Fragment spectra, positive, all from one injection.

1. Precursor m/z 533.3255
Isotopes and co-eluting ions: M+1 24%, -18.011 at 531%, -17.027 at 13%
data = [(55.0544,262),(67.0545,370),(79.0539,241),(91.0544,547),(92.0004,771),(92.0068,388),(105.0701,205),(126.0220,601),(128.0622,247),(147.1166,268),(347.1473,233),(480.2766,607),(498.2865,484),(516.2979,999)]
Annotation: Composition C26H49N2O7S+; not identified further. Observed at 2.5 min. Collision energy 53.
Peak formulas, by exact mass: 55.0544: C4H7+; 67.0545: C5H7+; 79.0539: C6H7+; 91.0544: C7H7+; 92.0004: C4N2O+•; 105.0701: C8H9+; 126.0220: C2H8NO3S+; 128.0622: C10H8+•; 147.1166: C11H15+

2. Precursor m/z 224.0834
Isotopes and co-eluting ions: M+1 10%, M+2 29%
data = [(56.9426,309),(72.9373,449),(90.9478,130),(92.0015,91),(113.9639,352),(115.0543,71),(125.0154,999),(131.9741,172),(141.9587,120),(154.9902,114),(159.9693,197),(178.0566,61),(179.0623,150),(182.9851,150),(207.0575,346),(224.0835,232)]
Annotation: Composition C12H15ClNO+; not identified further. Some main peaks are unassigned, so the spectrum may be mixed. Observed at 2.6 min. Collision energy 53.

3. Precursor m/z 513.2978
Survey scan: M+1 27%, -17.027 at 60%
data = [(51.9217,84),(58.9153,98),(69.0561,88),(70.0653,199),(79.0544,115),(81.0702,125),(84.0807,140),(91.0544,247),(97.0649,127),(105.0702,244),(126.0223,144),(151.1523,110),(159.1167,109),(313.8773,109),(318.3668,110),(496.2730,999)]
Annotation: Losses from the precursor: NH3 to 496.2730. By mass alone: 159.1167 C12H15+, 105.0702 C8H9+, 97.0649 C6H9O+, 91.0544 C7H7+, 84.0807 C5H10N+, 81.0702 C6H9+, 79.0544 C6H7+, 70.0653 C4H8N+. Possible markers: 91.0544 (benzyl or tropylium), 70.0653 (proline immonium). Candidate ion formulas, none certain: C26H45N2O6S+ 0.15. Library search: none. Observed at 2.7 min. Collision energy 53.

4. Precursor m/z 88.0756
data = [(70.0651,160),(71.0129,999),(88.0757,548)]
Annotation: Ion C4H10NO+, likely [M+H]+ of C4H9NO; structure open. Some main peaks are unassigned, so the spectrum may be mixed. The spectrum may be mixed. Observed at 2.9 min. Collision energy 53.

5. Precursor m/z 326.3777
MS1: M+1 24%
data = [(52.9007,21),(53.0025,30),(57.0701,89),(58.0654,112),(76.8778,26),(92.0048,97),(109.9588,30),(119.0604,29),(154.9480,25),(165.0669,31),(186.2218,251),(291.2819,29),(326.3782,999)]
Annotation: [M]+ of C22H48N; a weak lead is Didecyl-dimethylammonium, CCCCCCCCCC[N+](C)(C)CCCCCCCCCC or something close to it. Class: Organonitrogen compounds. A better scan would help confirm this. Observed at 3.0 min. Collision energy 53.
Ranked candidates for C22H48N [M]+: Didecyl-dimethylammonium, CCCCCCCCCC[N+](C)(C)CCCCCCCCCC (0.67); none of these (0.33)
Peak formulas, by exact mass: 57.0701: C4H9+; 58.0654: C3H8N+; 186.2218: C12H28N+; 326.3782: precursor

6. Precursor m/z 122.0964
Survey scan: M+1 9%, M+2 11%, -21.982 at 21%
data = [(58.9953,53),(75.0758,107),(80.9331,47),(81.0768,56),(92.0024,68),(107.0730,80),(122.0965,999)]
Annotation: Best ion formula, uncertain: C8H12N+. Observed at 3.0 min. Collision energy 53.

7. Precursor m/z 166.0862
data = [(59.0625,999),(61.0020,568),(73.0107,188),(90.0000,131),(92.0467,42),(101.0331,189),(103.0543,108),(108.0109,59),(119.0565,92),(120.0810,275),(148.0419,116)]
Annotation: Ion C9H12NO2+, likely [M+H]+ of C9H11NO2; structure open. Some main peaks are unassigned, so the spectrum may be mixed. The spectrum may be mixed. Observed at 3.0 min. Collision energy 53.

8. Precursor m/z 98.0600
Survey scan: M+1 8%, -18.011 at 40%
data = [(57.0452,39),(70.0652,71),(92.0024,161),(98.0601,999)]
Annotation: Best ion formula, uncertain: C5H8NO+. Observed at 3.0 min. Collision energy 53.

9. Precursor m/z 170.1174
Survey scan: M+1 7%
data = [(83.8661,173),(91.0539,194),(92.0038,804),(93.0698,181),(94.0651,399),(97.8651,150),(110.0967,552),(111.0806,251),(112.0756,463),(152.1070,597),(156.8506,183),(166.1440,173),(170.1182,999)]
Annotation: Best ion formula, uncertain: C9H16NO2+. Observed at 3.1 min. Collision energy 53.
Peak formulas, by exact mass: 91.0539: C7H7+; 93.0698: C7H9+; 94.0651: C6H8N+; 110.0967: C7H12N+; 111.0806: C7H11O+; 112.0756: C6H10NO+; 152.1070: C9H14NO+; 170.1182: precursor

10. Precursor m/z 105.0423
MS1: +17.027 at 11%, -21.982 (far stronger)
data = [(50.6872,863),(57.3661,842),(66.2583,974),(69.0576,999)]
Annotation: Best ion formula, uncertain: C4H6N2Na+. Another ion of the same compound would help confirm this. Some main peaks are unassigned, so the spectrum may be mixed. Observed at 3.2 min. Collision energy 53.

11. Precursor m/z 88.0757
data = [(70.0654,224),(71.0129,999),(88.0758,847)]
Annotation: Ion C4H10NO+, likely [M+H]+ of C4H9NO; structure open. The spectrum may be mixed. Observed at 3.4 min. Collision energy 53.

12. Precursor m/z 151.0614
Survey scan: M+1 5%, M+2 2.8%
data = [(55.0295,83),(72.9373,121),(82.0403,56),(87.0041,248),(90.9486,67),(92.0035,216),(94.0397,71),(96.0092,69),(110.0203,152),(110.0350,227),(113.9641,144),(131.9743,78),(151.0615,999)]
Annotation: Composition C6H7N4O+; not identified further. A better scan would help confirm this. Observed at 3.5 min. Collision energy 53.

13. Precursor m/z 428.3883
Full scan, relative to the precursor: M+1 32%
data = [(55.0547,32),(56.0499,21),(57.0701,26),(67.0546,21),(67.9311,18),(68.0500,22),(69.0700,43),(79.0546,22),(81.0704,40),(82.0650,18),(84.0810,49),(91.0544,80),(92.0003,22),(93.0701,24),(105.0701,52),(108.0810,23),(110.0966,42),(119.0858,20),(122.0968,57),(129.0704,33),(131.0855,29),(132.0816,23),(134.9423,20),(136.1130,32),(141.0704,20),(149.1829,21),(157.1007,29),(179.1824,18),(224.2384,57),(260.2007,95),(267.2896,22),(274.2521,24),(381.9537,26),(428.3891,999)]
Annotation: Candidate ion formulas, none certain: C29H50NO+ 0.84. If right, neutral C29H49NO, [M+H]+. Under C29H50NO+: assigned ions: 260.2007 C17H26NO+, 224.2384 C15H30N+, 157.1007 C12H13+, 141.0704 C11H9+, 136.1130 C9H14N+, 132.0816 C9H10N+, 131.0855 C10H11+, 129.0704 C10H9+, 122.0968 C8H12N+, 119.0858 C9H11+, 110.0966 C7H12N+, 108.0810 C7H10N+, 105.0701 C8H9+, 93.0701 C7H9+, 91.0544 C7H7+, 84.0810 C5H10N+, 82.0650 C5H8N+, 81.0704 C6H9+, 79.0546 C6H7+, 69.0700 C5H9+, 68.0500 C4H6N+, 67.0546 C5H7+, 57.0701 C4H9+, 56.0499 C3H6N+, 55.0547 C4H7+. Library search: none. Observed at 3.8 min. Collision energy 53.

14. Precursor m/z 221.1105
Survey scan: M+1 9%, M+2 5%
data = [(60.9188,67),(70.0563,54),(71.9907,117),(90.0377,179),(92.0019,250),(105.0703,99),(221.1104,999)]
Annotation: Best ion formula, uncertain: C12H17N2S+. Observed at 3.9 min. Collision energy 53.
Peak formulas, by exact mass: 71.9907: C2H2NS+; 90.0377: C3H8NS+; 105.0703: C8H9+; 221.1104: precursor

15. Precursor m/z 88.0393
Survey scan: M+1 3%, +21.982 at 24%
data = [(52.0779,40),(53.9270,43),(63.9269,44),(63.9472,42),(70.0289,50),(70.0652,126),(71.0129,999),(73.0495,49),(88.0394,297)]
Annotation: Composition C3H6NO2+; not identified further. A better scan would help confirm this. Observed at 3.9 min. Collision energy 53.
Peak formulas, by exact mass: 70.0289: C3H4NO+; 71.0129: C3H3O2+; 88.0394: precursor

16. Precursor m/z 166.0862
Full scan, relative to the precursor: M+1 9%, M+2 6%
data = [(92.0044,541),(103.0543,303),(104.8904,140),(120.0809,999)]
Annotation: Ion C9H12NO2+, likely [M+H]+ of C9H11NO2; structure open. Observed at 4.0 min. Collision energy 53.
Ranked candidates for C9H11NO2 [M+H]+: Phenylalanine, NC(Cc1ccccc1)C(=O)O (0.34); none of these (0.66)
Peak formulas, by exact mass: 103.0543: C8H7+; 120.0809: C8H10N+

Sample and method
MS platform: Thermo Q Exactive Orbitrap
Run type: pooled QC
This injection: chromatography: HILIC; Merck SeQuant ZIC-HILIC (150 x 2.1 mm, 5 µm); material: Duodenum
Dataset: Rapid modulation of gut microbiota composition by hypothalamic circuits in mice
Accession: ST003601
